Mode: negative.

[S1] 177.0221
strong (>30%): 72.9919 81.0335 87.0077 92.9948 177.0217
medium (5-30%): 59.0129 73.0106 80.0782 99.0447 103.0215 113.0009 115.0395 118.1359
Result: Ion formula probably C6H9O4S-. Confidence 0.57. tR 1.6 min. CE 57.
Fragment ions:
  m/z 177.0217 precursor
  m/z 115.0395 C5H7O3- (loss of CH2OS)
  m/z 103.0215 C4H7OS- (loss of C2H2O3)
  m/z 99.0447 C5H7O2- (loss of CH2O2S)
  m/z 87.0077 C3H3O3- (loss of C3H6OS)
  m/z 81.0335 C5H5O- (loss of CH4O3S)
  m/z 73.0106 C3H5S- (loss of C3H4O4)
  m/z 72.9919 C2HO3- (loss of C4H8OS)
  m/z 59.0129 C2H3O2- (loss of C4H6O2S)

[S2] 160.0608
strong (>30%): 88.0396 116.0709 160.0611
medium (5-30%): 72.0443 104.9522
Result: Likely 2-(2-hydroxypropanoylamino)propanoic acid, CC(O)C(=O)NC(C)C(=O)O (C6H11NO4, [M-H]-). Class: Carboxylic acids and derivatives. Confidence 0.73. tR 1.6 min. CE 57.
Fragment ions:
  m/z 160.0611 precursor
  m/z 116.0709 C5H10NO2- (loss of CO2)
  m/z 88.0396 C3H6NO2- (loss of C3H4O2)
  m/z 72.0443 C3H6NO- (loss of C3H4O3)
Ranked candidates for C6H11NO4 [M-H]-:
  2-(2-hydroxypropanoylamino)propanoic acid, CC(O)C(=O)NC(C)C(=O)O, p=73%
  other, p=27%

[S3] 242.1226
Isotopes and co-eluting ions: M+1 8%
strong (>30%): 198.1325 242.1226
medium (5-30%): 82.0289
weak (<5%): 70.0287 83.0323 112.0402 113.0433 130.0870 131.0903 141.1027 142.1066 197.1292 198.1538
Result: Ion formula C11H17N2O4-; adduct and structure open. The selected precursor is its M+1 isotope peak. tR 1.6 min. CE 57.

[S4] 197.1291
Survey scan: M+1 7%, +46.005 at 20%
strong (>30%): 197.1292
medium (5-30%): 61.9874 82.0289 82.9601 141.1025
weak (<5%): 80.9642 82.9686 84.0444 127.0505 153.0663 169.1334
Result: Ion formula C10H17N2O2-; adduct and structure open. Class: Carboxylic acids and derivatives. Confidence 0.99. tR 1.6 min. CE 57.
Fragment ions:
  m/z 197.1292 precursor
  m/z 169.1334 C9H17N2O- (loss of CO)
  m/z 153.0663 C7H9N2O2- (loss of C3H8)
  m/z 141.1025 C7H13N2O- (loss of C3H4O)
  m/z 127.0505 C5H7N2O2- (loss of C5H10)
  m/z 84.0444 C4H6NO- (loss of C6H11NO)
  m/z 82.0289 C4H4NO- (loss of C6H13NO)

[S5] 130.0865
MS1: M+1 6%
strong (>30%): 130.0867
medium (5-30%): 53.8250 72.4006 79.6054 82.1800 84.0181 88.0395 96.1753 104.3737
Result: Ion formula C6H12NO2-; adduct and structure open. A better scan would help confirm this. tR 1.6 min. CE 57.

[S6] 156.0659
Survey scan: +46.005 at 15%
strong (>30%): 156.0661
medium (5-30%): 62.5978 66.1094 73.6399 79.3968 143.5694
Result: Ion formula probably C7H10NO3-. A better scan would help confirm this. tR 1.6 min. CE 57.

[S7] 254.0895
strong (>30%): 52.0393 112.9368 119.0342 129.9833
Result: Ion formula probably C9H12N5O4-. Some main peaks are unassigned, so the spectrum may be mixed. tR 1.6 min. CE 57.

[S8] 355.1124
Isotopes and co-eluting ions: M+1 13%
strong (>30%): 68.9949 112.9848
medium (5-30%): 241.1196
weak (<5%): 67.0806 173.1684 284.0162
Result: Likely formula C11H18N2O4 ([M+CF3COO]-, ion C13H18F3N2O6-). Another ion of the same compound would help confirm this. Confidence 0.80. tR 1.6 min. CE 57.
Fragment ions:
  m/z 112.9848 C2F3O2-
  m/z 68.9949 CF3-

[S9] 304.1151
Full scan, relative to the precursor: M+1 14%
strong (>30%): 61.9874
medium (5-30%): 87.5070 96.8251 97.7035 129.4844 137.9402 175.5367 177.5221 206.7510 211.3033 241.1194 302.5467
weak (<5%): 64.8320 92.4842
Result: Ion formula probably C11H18N3O7-. A better scan would help confirm this. Confidence 0.69. tR 1.6 min. CE 57.

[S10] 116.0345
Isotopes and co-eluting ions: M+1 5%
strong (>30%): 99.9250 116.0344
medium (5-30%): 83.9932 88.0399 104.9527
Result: Ion formula C4H6NO3-; adduct and structure open. A better scan would help confirm this. tR 1.6 min. CE 57.

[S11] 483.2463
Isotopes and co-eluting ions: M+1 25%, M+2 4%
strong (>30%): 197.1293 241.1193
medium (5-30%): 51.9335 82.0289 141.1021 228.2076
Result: Ion formula probably C22H35N4O8-. Confidence 0.60. tR 1.6 min. CE 57.
Fragment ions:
  m/z 228.2076 C12H26N3O-
  m/z 197.1293 C10H17N2O2-
  m/z 141.1021 C7H13N2O-
  m/z 82.0289 C4H4NO-

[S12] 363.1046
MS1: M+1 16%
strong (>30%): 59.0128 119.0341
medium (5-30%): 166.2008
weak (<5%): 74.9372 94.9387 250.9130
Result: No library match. Tentative formulas, best first: C13H19N2O10- (score 0.35, explains 65%); C18H19O8- (score 0.12, explains 65%). Fragments with one fitting formula: 59.0128 C2H3O2-. tR 1.6 min. CE 57.

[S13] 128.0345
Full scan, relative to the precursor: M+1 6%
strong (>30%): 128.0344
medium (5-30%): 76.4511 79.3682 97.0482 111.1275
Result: Ion formula probably C5H6NO3-. A better scan would help confirm this. tR 1.6 min. CE 57.

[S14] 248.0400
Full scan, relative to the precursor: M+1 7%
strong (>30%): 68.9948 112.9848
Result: Likely Adenine, Nc1nc[nH]c2ncnc1-2 (C5H5N5, [M+CF3COO]-). Another ion of the same compound would help confirm this. Confidence 0.88. tR 1.6 min. CE 57.
Fragment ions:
  m/z 112.9848 C2F3O2- (loss of C5H5N5)
  m/z 68.9948 CF3- (loss of C6H5N5O2)

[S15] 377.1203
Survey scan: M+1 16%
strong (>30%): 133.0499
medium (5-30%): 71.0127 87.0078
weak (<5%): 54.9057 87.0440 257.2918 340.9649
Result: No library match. Tentative formulas, best first: C19H21O8- (score 0.15, explains 75%); C23H18FO4- (score 0.11, explains 75%). Fragments with one fitting formula: 87.0078 C3H3O3-, 71.0127 C3H3O2-. tR 1.7 min. CE 57.

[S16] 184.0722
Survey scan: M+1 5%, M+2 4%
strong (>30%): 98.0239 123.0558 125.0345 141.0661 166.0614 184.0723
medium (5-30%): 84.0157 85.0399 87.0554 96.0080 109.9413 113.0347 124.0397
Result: Tentatively 2-(5-methyl-3,6-dioxopiperazin-2-yl)acetamide, CC1NC(=O)C(CC(N)=O)NC1=O or a related isomer (C7H11N3O3, [M-H]-). Class: Carboxylic acids and derivatives. Confidence 0.68. tR 1.7 min. CE 57.
Fragment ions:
  m/z 184.0723 precursor
  m/z 166.0614 C7H8N3O2- (loss of H2O)
  m/z 141.0661 C6H9N2O2- (loss of HNCO)
  m/z 125.0345 C5H5N2O2- (loss of C2H5NO)
  m/z 124.0397 C6H6NO2- (loss of CH4N2O)
  m/z 123.0558 C6H7N2O- (loss of CH3NO2)
  m/z 113.0347 C4H5N2O2- (loss of C3H5NO)
  m/z 98.0239 C4H4NO2- (loss of C3H6N2O)
  m/z 96.0080 C4H2NO2- (loss of C3H8N2O)
  m/z 87.0554 C3H7N2O- (loss of C4H3NO2)
  m/z 85.0399 C3H5N2O- (loss of C4H5NO2)
Ranked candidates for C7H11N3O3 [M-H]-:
  2-(5-methyl-3,6-dioxopiperazin-2-yl)acetamide, CC1NC(=O)C(CC(N)=O)NC1=O, p=68%
  other, p=32%

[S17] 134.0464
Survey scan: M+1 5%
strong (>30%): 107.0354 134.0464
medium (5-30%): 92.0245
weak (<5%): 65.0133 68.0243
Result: Tentatively Adenine, Nc1nc[nH]c2ncnc1-2 (C5H5N5, [M-H]-). A better scan would help confirm this. Confidence 0.61. tR 1.7 min. CE 57.
Fragment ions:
  m/z 134.0464 precursor
  m/z 107.0354 C4H3N4- (loss of HCN)
  m/z 92.0245 C4H2N3- (loss of CH2N2)
  m/z 65.0133 C3HN2- (loss of C2H3N3)
Ranked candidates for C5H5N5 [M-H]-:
  Adenine, Nc1nc[nH]c2ncnc1-2, p=61%
  other, p=39%

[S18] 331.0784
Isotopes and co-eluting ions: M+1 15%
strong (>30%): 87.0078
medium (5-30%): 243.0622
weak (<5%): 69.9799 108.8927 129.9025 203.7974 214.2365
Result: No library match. Tentative formulas, best first: C10H20O10P- (score 0.38, explains 55%); C12H15N2O9- (score 0.30, explains 55%); C17H15O7- (score 0.14, explains 55%). Fragments with one fitting formula: 87.0078 C3H3O3-. tR 1.7 min. CE 57.

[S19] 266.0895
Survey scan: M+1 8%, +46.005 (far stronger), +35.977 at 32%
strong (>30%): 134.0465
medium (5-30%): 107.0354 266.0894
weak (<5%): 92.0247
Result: Likely Adenosine, Nc1ncnc2c1ncn2C1OC(CO)C(O)C1O (C10H13N5O4, [M-H]-). Confidence 0.78. tR 1.7 min. CE 57.
Fragment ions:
  m/z 266.0894 precursor
  m/z 134.0465 C5H4N5- deprotonated adenine
  m/z 92.0247 C4H2N3- (loss of C6H10N2O4)
Ranked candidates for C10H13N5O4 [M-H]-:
  Adenosine, Nc1ncnc2c1ncn2C1OC(CO)C(O)C1O, p=78%
  other, p=22%

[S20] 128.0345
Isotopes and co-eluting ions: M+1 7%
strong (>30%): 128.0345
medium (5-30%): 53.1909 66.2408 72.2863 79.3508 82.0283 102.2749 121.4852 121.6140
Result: Ion formula C5H6NO3-; adduct and structure open. A better scan would help confirm this. tR 1.7 min. CE 57.

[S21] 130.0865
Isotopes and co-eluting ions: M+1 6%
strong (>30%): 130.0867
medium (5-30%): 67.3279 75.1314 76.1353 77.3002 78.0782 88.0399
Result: Ion formula C6H12NO2-; adduct and structure open. A better scan would help confirm this. tR 1.7 min. CE 57.

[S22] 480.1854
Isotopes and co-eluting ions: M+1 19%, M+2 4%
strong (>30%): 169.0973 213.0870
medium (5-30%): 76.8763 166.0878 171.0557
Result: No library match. Tentative formulas, best first: C16H35NO13P- (score 0.14, explains 85%). tR 1.7 min. CE 57.

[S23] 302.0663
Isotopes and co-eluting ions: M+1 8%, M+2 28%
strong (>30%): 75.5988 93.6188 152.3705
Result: Ion formula C10H13ClN5O4-; adduct and structure open. Another ion of the same compound would help confirm this. Some main peaks are unassigned, so the spectrum may be mixed. tR 1.7 min. CE 57.

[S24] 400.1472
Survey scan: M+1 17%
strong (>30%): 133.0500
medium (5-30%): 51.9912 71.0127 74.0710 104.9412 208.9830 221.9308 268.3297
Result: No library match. No confident formula. Fragments with one fitting formula: 74.0710 C2H8N3-, 71.0127 C3H3O2-. tR 1.7 min. CE 57.

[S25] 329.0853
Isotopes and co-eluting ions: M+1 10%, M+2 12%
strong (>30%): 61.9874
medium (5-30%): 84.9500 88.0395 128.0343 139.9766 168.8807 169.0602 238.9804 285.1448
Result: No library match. Tentative formulas, best first: C8H18N4O8P- (score 0.09, explains 71%); C13H12F3N4O3- (score 0.09, explains 64%). Fragments with one fitting formula: 88.0395 C3H6NO2-. tR 1.7 min. CE 57.

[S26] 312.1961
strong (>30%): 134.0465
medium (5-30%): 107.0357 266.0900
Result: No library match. Tentative formulas, best first: C12H30N3O4S- (score 0.29, explains 87%). The spectrum may be mixed. tR 1.7 min. CE 57.

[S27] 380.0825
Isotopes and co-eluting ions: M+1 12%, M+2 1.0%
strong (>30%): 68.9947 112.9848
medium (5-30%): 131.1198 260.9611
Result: Likely Adenosine, Nc1ncnc2c1ncn2C1OC(CO)C(O)C1O (C10H13N5O4, [M+CF3COO]-). Another ion of the same compound would help confirm this. Confidence 0.73. tR 1.8 min. CE 57.
Fragment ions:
  m/z 112.9848 C2F3O2-
  m/z 68.9947 CF3-

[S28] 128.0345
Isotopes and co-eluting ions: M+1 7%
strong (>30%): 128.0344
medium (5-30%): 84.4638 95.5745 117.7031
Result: Ion formula probably C5H6NO3-. A better scan would help confirm this. tR 1.8 min. CE 57.

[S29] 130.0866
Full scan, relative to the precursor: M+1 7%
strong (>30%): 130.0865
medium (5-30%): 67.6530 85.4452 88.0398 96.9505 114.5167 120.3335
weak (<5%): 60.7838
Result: Ion formula probably C6H12NO2-. A better scan would help confirm this. tR 1.8 min. CE 57.

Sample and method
Mass spectrometer: Thermo Q Exactive HF hybrid Orbitrap
Medium: Brain Heart Infusion
Run type: medium control
Treatment: vehicle (DMSO)
Material: bacterial growth medium
Dose: 20 µM
This injection: sample source: bacterial growth media
Dataset: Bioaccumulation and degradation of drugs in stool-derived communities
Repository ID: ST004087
